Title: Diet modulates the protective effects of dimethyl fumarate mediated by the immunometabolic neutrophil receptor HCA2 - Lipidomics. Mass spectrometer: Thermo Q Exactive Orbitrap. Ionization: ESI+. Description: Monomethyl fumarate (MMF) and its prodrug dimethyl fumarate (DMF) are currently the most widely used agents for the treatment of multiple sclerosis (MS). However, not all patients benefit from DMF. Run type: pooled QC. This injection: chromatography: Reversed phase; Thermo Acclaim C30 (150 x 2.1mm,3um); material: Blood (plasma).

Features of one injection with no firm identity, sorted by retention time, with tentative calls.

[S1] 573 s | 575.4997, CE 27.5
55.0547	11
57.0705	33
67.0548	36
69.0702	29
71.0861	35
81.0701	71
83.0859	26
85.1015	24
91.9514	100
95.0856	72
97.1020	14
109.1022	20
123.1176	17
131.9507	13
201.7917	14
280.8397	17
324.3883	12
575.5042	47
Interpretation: Formula: undetermined. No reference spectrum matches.

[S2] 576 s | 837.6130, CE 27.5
86.0965	8	C5H12N+
91.9513	18
183.0130	4
184.0739	100	C5H15NO4P+
185.0773	31
186.0780	17
190.1326	3
201.1496	4
459.4457	4
691.3993	4
699.0777	4
713.2609	4
Interpretation: Best ion formula, uncertain: C47H86N2O8P+.

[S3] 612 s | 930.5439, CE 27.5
91.9479	52
91.9540	76
107.1472	22
144.1265	23
146.9823	100	C2H5NaO4P+
211.9727	27	C5H4NNaO5P+
286.9341	24
611.5006	84
Interpretation: Best ion formula, uncertain: C49H82NNaO12P+. This ion alone may not settle the call. Confidence 0.52.

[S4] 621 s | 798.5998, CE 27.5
86.0966	4	C5H12N+
184.0739	100	C5H15NO4P+
Interpretation: Best ion formula, uncertain: C45H85NO8P+. Confidence 0.89.

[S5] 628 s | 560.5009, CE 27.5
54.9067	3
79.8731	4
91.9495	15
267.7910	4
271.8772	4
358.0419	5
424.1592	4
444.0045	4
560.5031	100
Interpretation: Reads as inorganic or metal-containing ion. Confidence 0.65.

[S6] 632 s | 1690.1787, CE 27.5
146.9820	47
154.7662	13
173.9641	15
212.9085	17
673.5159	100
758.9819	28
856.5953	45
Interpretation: Best ion formula, uncertain: C96H168N2NaO16P2+. This ion alone may not settle the call. Some main peaks are unassigned, so the spectrum may be mixed.

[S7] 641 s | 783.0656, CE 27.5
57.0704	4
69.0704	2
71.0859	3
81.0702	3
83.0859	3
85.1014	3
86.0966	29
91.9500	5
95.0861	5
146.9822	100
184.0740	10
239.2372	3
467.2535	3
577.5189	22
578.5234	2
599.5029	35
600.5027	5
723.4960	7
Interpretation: Formula: undetermined. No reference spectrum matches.

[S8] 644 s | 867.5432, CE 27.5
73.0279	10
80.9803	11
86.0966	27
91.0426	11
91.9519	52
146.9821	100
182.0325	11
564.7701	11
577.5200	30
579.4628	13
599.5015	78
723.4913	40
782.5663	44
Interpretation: Formula: undetermined. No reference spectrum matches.

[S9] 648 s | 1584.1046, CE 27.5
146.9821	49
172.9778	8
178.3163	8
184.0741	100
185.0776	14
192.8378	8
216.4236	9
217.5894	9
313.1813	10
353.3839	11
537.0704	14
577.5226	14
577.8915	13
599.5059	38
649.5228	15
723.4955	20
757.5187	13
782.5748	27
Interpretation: Ion formula C90H157N2O16P2+; adduct and structure open. This ion alone may not settle the call. Some main peaks are unassigned, so the spectrum may be mixed.

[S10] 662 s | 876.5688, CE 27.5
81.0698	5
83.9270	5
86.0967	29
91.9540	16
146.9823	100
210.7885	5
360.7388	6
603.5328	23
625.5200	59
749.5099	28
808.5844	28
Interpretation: Formula: undetermined. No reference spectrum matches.

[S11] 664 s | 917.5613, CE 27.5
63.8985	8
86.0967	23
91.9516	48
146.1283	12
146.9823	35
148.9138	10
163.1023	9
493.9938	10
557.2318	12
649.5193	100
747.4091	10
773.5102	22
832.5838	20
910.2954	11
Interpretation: Formula: undetermined. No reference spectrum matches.

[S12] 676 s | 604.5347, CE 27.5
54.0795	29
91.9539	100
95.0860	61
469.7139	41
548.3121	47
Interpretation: Best ion formula, uncertain: C39H71O4+. What was isolated is the M+1 isotope of that ion.

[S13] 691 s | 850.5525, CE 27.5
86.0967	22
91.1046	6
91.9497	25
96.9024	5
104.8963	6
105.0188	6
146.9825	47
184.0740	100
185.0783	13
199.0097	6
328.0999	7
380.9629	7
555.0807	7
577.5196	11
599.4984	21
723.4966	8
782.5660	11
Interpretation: Formula: undetermined. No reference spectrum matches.

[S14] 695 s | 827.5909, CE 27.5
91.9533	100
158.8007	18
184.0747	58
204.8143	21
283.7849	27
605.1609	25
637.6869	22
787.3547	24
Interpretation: Best ion formula, uncertain: C45H84N2O9P+. Some main peaks are unassigned, so the spectrum may be mixed.

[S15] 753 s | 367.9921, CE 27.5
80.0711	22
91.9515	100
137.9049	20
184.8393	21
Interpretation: Reads as inorganic or metal-containing ion. Confidence 0.65.
